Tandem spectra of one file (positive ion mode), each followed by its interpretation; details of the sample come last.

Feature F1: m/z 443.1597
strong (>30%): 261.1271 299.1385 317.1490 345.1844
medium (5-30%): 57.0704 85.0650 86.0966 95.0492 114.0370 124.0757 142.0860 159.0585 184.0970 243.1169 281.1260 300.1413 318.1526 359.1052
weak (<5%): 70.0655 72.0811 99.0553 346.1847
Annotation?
Likely formula C16H31N2O8PS ([M+H]+, ion C16H32N2O8PS+). Likely class: Carboxylic acids and derivatives. Confidence 0.82. Elutes at 3.2 min.
Fragment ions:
- 57.0704 C4H9+
- 72.0811 C4H10N+
- 85.0650 C5H9O+
- 86.0966 C5H12N+
- 95.0492 C6H7O+
- 99.0553 C4H7N2O+
- 114.0370 C5H8NS+
- 124.0757 C7H10NO+
- 142.0860 C7H12NO2+
- 159.0585 C6H11N2OS+
- 184.0970 C9H14NO3+
- 261.1271 C11H21N2O3S+
- 281.1260 C10H22N2O5P+
- 345.1844 C16H29N2O4S+
- 359.1052 C11H24N2O7PS+

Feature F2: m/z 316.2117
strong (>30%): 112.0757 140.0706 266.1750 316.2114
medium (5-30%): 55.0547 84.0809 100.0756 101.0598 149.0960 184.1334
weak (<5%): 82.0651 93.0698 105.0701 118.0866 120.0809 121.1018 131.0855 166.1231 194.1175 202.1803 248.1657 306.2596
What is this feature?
Likely formula C16H29NO5 ([M+H]+, ion C16H30NO5+). Confidence 0.84. Elutes at 3.2 min.
Fragment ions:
- 55.0547 C4H7+
- 82.0651 C5H8N+
- 84.0809 C5H10N+
- 93.0698 C7H9+
- 100.0756 C5H10NO+
- 101.0598 C5H9O2+
- 105.0701 C8H9+
- 112.0757 C6H10NO+
- 118.0866 C5H12NO2+
- 120.0809 C8H10N+
- 121.1018 C9H13+
- 131.0855 C10H11+
- 140.0706 C7H10NO2+
- 149.0960 C10H13O+
- 166.1231 C10H16NO+
- 184.1334 C10H18NO2+
- 202.1803 C11H24NO2+
- 248.1657 C15H22NO2+
- 266.1750 C15H24NO3+
- 316.2114 C16H30NO5+ precursor

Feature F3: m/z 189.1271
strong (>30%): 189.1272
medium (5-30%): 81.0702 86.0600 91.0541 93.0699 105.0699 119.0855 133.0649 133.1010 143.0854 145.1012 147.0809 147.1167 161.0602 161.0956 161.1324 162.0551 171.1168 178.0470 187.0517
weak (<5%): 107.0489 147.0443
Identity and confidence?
Losses from the precursor: H2O to 171.1168, CO to 161.1324, C2H4 to 161.0956, C3H6 to 147.0809. By mass alone: 171.1168 C13H15+, 161.1324 C12H17+, 147.1167 C11H15+, 145.1012 C11H13+, 143.0854 C11H11+, 133.1010 C10H13+, 119.0855 C9H11+, 107.0489 C7H7O+, 105.0699 C8H9+, 93.0699 C7H9+, 91.0541 C7H7+, 81.0702 C6H9+. Elutes at 3.2 min.

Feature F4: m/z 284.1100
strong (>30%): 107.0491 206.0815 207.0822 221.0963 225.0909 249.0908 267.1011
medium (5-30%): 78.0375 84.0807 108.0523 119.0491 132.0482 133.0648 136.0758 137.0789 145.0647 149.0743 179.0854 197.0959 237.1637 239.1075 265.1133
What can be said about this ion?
By mass alone: 107.0491 C7H7O+, 84.0807 C5H10N+. Elutes at 3.3 min.

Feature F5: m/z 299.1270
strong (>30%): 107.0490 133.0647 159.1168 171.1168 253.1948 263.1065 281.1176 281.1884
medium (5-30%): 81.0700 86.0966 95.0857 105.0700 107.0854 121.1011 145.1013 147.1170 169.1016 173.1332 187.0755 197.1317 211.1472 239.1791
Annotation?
Losses from the precursor: H2O to 281.1176, 2 H2O to 263.1065. By mass alone: 173.1332 C13H17+, 171.1168 C13H15+, 169.1016 C13H13+, 159.1168 C12H15+, 147.1170 C11H15+, 145.1013 C11H13+, 121.1011 C9H13+, 107.0854 C8H11+, 107.0490 C7H7O+, 105.0700 C8H9+, 95.0857 C7H11+, 86.0966 C5H12N+, 81.0700 C6H9+. Elutes at 3.3 min.

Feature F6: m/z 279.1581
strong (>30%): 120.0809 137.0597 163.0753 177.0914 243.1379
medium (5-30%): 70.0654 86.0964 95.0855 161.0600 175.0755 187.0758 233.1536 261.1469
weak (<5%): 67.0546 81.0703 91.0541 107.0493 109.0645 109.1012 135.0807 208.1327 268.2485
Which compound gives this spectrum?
Losses from the precursor: H2O to 261.1469, 2 H2O to 243.1379. By mass alone: 120.0809 C8H10N+, 95.0855 C7H11+, 86.0964 C5H12N+, 70.0654 C4H8N+. Elutes at 3.3 min.

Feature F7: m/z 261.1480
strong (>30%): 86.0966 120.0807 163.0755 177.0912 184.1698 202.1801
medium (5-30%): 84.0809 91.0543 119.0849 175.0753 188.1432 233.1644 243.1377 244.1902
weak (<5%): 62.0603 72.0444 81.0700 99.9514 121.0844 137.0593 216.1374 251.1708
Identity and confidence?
Losses from the precursor: H2O to 243.1377. By mass alone: 119.0849 C9H11+, 91.0543 C7H7+, 86.0966 C5H12N+, 84.0809 C5H10N+. Elutes at 3.4 min.

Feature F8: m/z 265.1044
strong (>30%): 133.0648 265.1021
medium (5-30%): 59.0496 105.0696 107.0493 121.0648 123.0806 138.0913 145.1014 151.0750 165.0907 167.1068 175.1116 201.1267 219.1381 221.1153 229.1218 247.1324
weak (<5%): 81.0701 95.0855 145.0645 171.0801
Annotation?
By mass alone: 123.0806 C8H11O+, 121.0648 C8H9O+, 107.0493 C7H7O+, 105.0696 C8H9+, 59.0496 C3H7O+. Elutes at 3.4 min.

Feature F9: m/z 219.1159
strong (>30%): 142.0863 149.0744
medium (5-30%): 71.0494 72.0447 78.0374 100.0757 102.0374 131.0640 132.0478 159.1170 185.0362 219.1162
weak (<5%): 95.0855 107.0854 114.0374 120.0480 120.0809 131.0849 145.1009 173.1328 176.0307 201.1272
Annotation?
Tentatively N-[3-oxo-3-(2-sulfanylethylamino)propyl]butanamide, CCCC(=O)NCCC(=O)NCCS (C9H18N2O2S, [M+H]+). Confidence 0.59. Elutes at 3.4 min.
Fragment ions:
- 71.0494 C4H7O+
- 72.0447 C3H6NO+
- 78.0374 C2H8NS+
- 100.0757 C5H10NO+
- 102.0374 C4H8NS+
- 131.0640 C5H11N2S+
- 132.0478 C5H10NOS+
- 142.0863 C7H12NO2+
- 149.0744 C5H13N2OS+
- 219.1162 C9H19N2O2S+ precursor
Candidates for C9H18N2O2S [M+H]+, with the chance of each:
- 59% N-[3-oxo-3-(2-sulfanylethylamino)propyl]butanamide, CCCC(=O)NCCC(=O)NCCS
- 41% something else

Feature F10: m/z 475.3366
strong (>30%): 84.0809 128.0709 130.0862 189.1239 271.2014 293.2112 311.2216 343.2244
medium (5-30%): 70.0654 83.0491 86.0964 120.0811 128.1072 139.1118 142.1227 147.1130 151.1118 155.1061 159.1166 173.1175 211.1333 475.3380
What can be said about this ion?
Best ion formula, uncertain: C24H47N2O7+. Confidence 0.59. Elutes at 3.4 min.
Fragment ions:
- 70.0654 C4H8N+
- 83.0491 C5H7O+
- 84.0809 C5H10N+
- 86.0964 C5H12N+
- 120.0811 C8H10N+
- 128.0709 C6H10NO2+
- 128.1072 C7H14NO+
- 130.0862 C6H12NO2+
- 139.1118 C9H15O+
- 142.1227 C8H16NO+
- 147.1130 C6H15N2O2+
- 151.1118 C10H15O+
- 155.1061 C9H15O2+
- 159.1166 C12H15+
- 173.1175 C9H17O3+
- 189.1239 C8H17N2O3+
- 211.1333 C12H19O3+
- 271.2014 C14H27N2O3+
- 311.2216 C18H31O4+
- 475.3380 C24H47N2O7+ precursor

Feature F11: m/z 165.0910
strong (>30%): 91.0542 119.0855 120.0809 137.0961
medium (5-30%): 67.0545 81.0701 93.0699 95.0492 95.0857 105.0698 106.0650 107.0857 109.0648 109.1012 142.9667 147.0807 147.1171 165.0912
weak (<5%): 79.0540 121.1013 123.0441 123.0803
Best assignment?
Losses from the precursor: H2O to 147.0807, CO to 137.0961, CH2O2 to 119.0855. By mass alone: 137.0961 C9H13O+, 120.0809 C8H10N+, 119.0855 C9H11+, 109.1012 C8H13+, 109.0648 C7H9O+, 107.0857 C8H11+, 106.0650 C7H8N+, 105.0698 C8H9+, 95.0857 C7H11+, 95.0492 C6H7O+, 93.0699 C7H9+, 91.0542 C7H7+, 81.0701 C6H9+, 67.0545 C5H7+. Elutes at 3.5 min.

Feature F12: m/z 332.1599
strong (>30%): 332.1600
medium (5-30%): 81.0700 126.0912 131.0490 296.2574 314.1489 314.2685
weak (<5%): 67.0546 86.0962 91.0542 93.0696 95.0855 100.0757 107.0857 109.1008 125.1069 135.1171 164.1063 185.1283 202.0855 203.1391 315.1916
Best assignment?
Best ion formula, uncertain: C17H22N3O4+. The call may need more than this one scan. Confidence 0.66. Elutes at 3.5 min.
Fragment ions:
- 67.0546 C5H7+
- 81.0700 C6H9+
- 86.0962 C5H12N+
- 91.0542 C7H7+
- 93.0696 C7H9+
- 95.0855 C7H11+
- 100.0757 C5H10NO+
- 107.0857 C8H11+
- 109.1008 C8H13+
- 125.1069 C7H13N2+
- 126.0912 C7H12NO+
- 131.0490 C9H7O+
- 135.1171 C10H15+
- 164.1063 C10H14NO+
- 185.1283 C9H17N2O2+
- 202.0855 C12H12NO2+
- 314.1489 C17H20N3O3+
- 332.1600 C17H22N3O4+ precursor

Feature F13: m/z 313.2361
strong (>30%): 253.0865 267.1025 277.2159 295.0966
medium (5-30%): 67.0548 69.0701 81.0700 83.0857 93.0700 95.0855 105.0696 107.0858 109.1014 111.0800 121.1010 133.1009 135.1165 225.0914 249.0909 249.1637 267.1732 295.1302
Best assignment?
Ion formula C18H33O4+; adduct and structure open. Much of the strong signal is not assigned to this ion. Elutes at 3.5 min.

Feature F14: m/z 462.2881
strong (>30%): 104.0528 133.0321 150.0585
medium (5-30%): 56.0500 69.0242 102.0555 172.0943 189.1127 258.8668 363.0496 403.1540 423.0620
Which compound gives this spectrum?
Best ion formula, uncertain: C23H44NO6S+. Confidence 0.72. Elutes at 3.5 min.
Fragment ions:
- 56.0500 C3H6N+
- 102.0555 C4H8NO2+
- 104.0528 C4H10NS+
- 133.0321 C5H9O2S+
- 150.0585 C5H12NO2S+
- 189.1127 C9H17O4+

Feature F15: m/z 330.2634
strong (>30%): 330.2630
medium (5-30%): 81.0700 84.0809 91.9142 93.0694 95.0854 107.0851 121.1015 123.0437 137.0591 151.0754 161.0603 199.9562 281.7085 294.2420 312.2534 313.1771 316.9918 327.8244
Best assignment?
Likely formula C18H35NO4 ([M+H]+, ion C18H36NO4+). Confidence 0.71. Elutes at 3.5 min.
Fragment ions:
- 81.0700 C6H9+
- 84.0809 C5H10N+
- 93.0694 C7H9+
- 95.0854 C7H11+
- 107.0851 C8H11+
- 121.1015 C9H13+
- 123.0437 C7H7O2+
- 137.0591 C8H9O2+
- 151.0754 C9H11O2+
- 294.2420 C18H32NO2+
- 312.2534 C18H34NO3+
- 330.2630 C18H36NO4+ precursor
Candidates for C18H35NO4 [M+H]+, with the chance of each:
- 15% CC1NC(CCCCCCCCCC(O)CC(=O)O)CCC1O
- 5% CC(O)C1CCC(CCCCCCCCCC(O)CC(=O)O)N1
- 80% something else

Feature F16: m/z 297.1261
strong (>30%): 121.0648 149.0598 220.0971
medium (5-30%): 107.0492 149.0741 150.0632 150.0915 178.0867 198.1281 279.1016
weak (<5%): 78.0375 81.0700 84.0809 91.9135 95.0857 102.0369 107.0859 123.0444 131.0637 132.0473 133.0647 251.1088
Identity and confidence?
Best ion formula, uncertain: C14H21N2O3S+. Confidence 0.81. Elutes at 3.6 min.
Fragment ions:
- 102.0369 C4H8NS+
- 107.0492 C7H7O+
- 121.0648 C8H9O+
- 149.0598 C9H9O2+
- 149.0741 C5H13N2OS+
- 150.0915 C9H12NO+
- 178.0867 C10H12NO2+
- 198.1281 C14H16N+
- 220.0971 C12H14NO3+

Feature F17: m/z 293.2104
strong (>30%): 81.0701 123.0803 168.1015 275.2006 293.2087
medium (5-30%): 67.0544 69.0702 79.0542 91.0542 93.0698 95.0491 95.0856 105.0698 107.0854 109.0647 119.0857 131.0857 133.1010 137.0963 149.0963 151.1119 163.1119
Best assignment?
Losses from the precursor: H2O to 275.2006. By mass alone: 163.1119 C11H15O+, 151.1119 C10H15O+, 149.0963 C10H13O+, 137.0963 C9H13O+, 133.1010 C10H13+, 131.0857 C10H11+, 123.0803 C8H11O+, 119.0857 C9H11+, 109.0647 C7H9O+, 107.0854 C8H11+, 105.0698 C8H9+, 95.0856 C7H11+, 95.0491 C6H7O+, 93.0698 C7H9+, 91.0542 C7H7+, 81.0701 C6H9+, 79.0542 C6H7+, 69.0702 C5H9+, 67.0544 C5H7+. Elutes at 3.6 min.

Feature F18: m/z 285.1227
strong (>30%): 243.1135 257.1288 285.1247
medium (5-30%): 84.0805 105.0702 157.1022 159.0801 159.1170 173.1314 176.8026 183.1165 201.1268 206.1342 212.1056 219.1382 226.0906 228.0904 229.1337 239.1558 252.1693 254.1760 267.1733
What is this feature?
Best ion formula, uncertain: C16H17N2O3+. A better scan would help confirm this. Confidence 0.76. Elutes at 3.6 min.
Fragment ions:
- 84.0805 C5H10N+
- 105.0702 C8H9+
- 159.0801 C11H11O+
- 159.1170 C12H15+
- 183.1165 C14H15+
- 201.1268 C14H17O+
- 229.1337 C14H17N2O+
- 243.1135 C14H15N2O2+
- 257.1288 C15H17N2O2+
- 285.1247 C16H17N2O3+ precursor

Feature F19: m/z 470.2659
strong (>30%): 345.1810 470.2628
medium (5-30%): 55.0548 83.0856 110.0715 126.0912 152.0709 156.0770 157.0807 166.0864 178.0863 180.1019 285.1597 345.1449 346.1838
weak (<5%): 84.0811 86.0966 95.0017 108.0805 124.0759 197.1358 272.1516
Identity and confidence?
By mass alone: 156.0770 C6H10N3O2+, 152.0709 C8H10NO2+, 126.0912 C7H12NO+, 110.0715 C5H8N3+, 83.0856 C6H11+, 55.0548 C4H7+. Elutes at 3.6 min.

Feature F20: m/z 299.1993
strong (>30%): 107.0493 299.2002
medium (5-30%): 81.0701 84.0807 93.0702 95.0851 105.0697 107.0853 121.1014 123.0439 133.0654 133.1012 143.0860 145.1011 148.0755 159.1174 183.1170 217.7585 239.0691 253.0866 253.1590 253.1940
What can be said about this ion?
Losses from the precursor: CH2O2 to 253.1940, C2H6O to 253.1590. By mass alone: 159.1174 C12H15+, 145.1011 C11H13+, 143.0860 C11H11+, 133.1012 C10H13+, 123.0439 C7H7O2+, 121.1014 C9H13+, 107.0853 C8H11+, 107.0493 C7H7O+, 105.0697 C8H9+, 95.0851 C7H11+, 93.0702 C7H9+, 84.0807 C5H10N+, 81.0701 C6H9+. Elutes at 3.6 min.

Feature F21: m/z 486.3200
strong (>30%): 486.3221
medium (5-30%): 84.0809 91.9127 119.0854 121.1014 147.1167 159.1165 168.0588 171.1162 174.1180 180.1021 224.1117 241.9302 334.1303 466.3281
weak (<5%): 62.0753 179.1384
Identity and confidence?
Best ion formula, uncertain: C29H44NO5+. Elutes at 3.7 min.

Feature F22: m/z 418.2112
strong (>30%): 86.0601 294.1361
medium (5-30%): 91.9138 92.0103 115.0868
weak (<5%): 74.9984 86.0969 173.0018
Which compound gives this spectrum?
By mass alone: 115.0868 C5H11N2O+, 86.0601 C4H8NO+. Elutes at 3.7 min.

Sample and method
Sample origin: Mus musculus
Instrument: Q Exactive
Treatment: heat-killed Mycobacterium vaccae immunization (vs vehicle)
Social defeat: SD
Strain: C57BL/6N
Method: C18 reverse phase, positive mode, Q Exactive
Latitude and longitude as deposited: 40.10 N, 107.25 W
Time: day 62
Material: feces
Setting: normal light:dark cycle
Project: ONR Primary - Stool
Repository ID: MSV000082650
